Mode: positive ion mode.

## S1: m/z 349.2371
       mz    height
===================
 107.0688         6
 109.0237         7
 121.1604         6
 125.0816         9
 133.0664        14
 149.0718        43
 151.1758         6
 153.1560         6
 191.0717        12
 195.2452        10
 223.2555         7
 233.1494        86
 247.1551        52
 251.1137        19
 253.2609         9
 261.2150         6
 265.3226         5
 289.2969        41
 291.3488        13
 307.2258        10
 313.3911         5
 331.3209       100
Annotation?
Ion formula C21H33O4+; adduct and structure open. A better scan would help confirm this. Much of the strong signal is not assigned to this ion. RT 24.0 min.

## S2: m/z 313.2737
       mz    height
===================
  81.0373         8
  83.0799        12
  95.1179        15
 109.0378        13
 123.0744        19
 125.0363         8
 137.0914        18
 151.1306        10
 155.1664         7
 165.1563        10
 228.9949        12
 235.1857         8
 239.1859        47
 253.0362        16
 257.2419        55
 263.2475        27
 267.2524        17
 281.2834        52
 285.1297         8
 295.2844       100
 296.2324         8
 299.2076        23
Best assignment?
Best ion formula, uncertain: C19H37O3+. Much of the strong signal is not assigned to this ion. RT 24.2 min.

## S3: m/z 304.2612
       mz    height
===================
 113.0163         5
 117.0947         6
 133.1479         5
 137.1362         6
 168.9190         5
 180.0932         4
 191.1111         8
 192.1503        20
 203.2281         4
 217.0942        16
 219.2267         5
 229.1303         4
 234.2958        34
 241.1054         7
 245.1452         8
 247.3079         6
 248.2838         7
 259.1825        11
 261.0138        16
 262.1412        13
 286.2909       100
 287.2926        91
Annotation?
Ion formula C18H35NNaO+; adduct and structure open. Another ion of the same compound would help confirm this. Much of the strong signal is not assigned to this ion. RT 24.2 min.

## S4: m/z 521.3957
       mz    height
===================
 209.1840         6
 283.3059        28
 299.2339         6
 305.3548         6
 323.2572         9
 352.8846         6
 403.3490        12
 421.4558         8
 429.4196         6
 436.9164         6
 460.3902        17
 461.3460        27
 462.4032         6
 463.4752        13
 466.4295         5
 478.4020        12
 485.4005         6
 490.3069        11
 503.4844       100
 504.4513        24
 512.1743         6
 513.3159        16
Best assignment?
Best ion formula, uncertain: C30H53N2O5+. A better scan would help confirm this. Much of the strong signal is not assigned to this ion. RT 24.5 min.

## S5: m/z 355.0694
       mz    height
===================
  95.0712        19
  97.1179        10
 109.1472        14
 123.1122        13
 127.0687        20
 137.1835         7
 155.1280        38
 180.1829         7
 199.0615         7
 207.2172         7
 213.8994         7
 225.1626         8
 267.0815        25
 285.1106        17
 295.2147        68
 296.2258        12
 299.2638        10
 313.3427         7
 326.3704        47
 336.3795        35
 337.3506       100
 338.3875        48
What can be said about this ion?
Likely siloxane background ion. A better scan would help confirm this. RT 24.5 min.

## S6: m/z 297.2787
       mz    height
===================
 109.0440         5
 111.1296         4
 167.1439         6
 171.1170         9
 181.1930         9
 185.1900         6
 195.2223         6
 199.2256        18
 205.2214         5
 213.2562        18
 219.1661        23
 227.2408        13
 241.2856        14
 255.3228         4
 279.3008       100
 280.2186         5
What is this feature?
Ion formula C19H37O2+; adduct and structure open. A better scan would help confirm this. Much of the strong signal is not assigned to this ion. RT 24.8 min.

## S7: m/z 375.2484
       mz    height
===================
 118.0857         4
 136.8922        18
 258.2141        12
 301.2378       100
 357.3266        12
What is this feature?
Formula candidates: C18H35N2O6+ (score 0.16, explains 37%). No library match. RT 24.8 min.

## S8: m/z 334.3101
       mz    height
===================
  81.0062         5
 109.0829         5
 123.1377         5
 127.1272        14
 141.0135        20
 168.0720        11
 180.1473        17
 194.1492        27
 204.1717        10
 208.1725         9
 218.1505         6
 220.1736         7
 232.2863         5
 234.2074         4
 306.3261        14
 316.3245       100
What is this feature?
Ion formula C22H40NO+; adduct and structure open. A better scan would help confirm this. Much of the strong signal is not assigned to this ion. RT 24.9 min.

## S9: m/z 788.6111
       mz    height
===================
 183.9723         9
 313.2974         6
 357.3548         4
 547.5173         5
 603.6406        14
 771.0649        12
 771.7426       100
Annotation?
Best ion formula, uncertain: C40H86NO13+. A better scan would help confirm this. Much of the strong signal is not assigned to this ion. RT 25.3 min.

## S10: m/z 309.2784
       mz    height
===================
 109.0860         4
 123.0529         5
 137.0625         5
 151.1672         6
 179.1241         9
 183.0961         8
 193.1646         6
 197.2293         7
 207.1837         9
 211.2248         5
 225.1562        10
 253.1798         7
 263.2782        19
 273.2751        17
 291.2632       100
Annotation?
Best ion formula, uncertain: C20H37O2+. RT 25.5 min.

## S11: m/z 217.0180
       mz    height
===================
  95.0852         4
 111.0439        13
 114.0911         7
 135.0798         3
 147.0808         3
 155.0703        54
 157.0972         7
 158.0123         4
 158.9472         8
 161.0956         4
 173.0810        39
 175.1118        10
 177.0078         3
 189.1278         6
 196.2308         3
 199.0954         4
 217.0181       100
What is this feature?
Fragments with one fitting formula: 111.0439 C6H7O2+. Formula: undetermined. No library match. RT 25.7 min.

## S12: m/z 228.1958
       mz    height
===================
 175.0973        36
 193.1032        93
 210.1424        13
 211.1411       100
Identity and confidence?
Best ion formula, uncertain: C13H26NO2+. A better scan would help confirm this. Much of the strong signal is not assigned to this ion. RT 25.9 min.

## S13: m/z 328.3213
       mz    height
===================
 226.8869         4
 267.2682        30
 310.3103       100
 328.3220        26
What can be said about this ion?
Tentatively NAE 18:0, CCCCCCCCCCCCCCCCCC(=O)NCCO or a related isomer (C20H41NO2, [M+H]+). RT 26.0 min.
Peak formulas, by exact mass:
267.2682: C18H35O+ (loss of C2H7NO)
310.3103: C20H40NO+ (loss of H2O)
328.3220: C20H42NO2+ precursor
Possible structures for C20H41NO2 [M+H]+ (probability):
NAE 18:0, CCCCCCCCCCCCCCCCCC(=O)NCCO, p=0.17
N-(hydroxymethyl)-N-methyloctadecanamide, CCCCCCCCCCCCCCCCCC(=O)N(C)CO, p=0.07
not listed, p=0.76

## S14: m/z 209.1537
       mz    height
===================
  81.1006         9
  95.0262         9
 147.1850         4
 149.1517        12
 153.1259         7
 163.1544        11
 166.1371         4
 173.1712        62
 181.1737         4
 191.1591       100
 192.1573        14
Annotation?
Ion formula C13H21O2+; adduct and structure open. A better scan would help confirm this. Much of the strong signal is not assigned to this ion. RT 26.1 min.

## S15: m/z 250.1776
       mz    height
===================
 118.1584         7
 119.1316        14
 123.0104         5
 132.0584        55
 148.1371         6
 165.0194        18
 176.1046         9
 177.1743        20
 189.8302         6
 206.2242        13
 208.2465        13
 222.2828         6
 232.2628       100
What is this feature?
Ion formula C13H25NNaO2+; adduct and structure open. Another ion of the same compound would help confirm this. Much of the strong signal is not assigned to this ion. RT 26.2 min.

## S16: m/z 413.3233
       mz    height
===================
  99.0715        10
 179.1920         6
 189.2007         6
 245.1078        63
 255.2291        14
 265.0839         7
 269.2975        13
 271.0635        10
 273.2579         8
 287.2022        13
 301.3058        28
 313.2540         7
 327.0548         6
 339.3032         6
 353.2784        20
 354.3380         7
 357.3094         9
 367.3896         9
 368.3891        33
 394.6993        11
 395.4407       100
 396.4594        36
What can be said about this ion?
Best ion formula, uncertain: C22H46NaO5+. Another ion of the same compound would help confirm this. RT 26.2 min.

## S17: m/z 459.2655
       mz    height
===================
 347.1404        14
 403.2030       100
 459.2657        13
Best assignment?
Best ion formula, uncertain: C27H40O4P+. RT 26.4 min.
Peak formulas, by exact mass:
347.1404: C19H24O4P+ (loss of C8H16)
403.2030: C23H32O4P+ (loss of C4H8)
459.2657: C27H40O4P+ precursor

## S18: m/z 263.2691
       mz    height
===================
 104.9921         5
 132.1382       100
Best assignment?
Best ion formula, uncertain: C14H35N2O2+. RT 26.4 min.
Peak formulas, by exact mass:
132.1382: C7H18NO+ (loss of C7H17NO)

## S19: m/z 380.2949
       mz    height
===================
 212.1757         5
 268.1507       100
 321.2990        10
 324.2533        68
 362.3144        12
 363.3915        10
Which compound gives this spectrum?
Ion formula C26H38NO+; adduct and structure open. A better scan would help confirm this. Much of the strong signal is not assigned to this ion. RT 26.7 min.

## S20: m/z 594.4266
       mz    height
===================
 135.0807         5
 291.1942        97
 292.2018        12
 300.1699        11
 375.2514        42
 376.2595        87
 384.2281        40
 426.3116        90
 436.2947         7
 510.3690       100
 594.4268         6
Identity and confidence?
Formula candidates: C36H56N3O4+ (score 0.51, explains 98%). Assuming C36H56N3O4+: fragments: 510.3690 C31H48N3O3+, 436.2947 C27H38N3O2+, 426.3116 C26H40N3O2+, 384.2281 C22H30N3O3+, 376.2595 C21H34N3O3+, 300.1699 C17H22N3O2+, 292.2018 C16H26N3O2+, 135.0807 C9H11O+. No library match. RT 26.9 min.

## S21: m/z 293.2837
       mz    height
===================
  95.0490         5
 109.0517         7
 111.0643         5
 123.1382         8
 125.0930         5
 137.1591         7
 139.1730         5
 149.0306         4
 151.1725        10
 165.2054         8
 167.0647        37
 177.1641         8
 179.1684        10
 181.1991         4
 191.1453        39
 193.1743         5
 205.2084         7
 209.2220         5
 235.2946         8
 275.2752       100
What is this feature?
Ion formula C20H37O+; adduct and structure open. A better scan would help confirm this. RT 26.9 min.

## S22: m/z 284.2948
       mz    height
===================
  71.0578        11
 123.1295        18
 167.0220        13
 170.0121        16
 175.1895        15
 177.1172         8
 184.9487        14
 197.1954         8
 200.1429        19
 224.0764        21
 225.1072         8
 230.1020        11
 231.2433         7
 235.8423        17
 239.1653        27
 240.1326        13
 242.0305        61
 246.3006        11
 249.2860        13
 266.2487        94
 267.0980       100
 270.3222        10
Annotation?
Best ion formula, uncertain: C18H38NO+. RT 27.2 min.

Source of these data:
Sample origin: Homo sapiens
MS platform: LTQ Orbitrap Velos
Material: primary lung fibroblasts
Time: 36 h
Treatment: mock infection (no virus)
Method: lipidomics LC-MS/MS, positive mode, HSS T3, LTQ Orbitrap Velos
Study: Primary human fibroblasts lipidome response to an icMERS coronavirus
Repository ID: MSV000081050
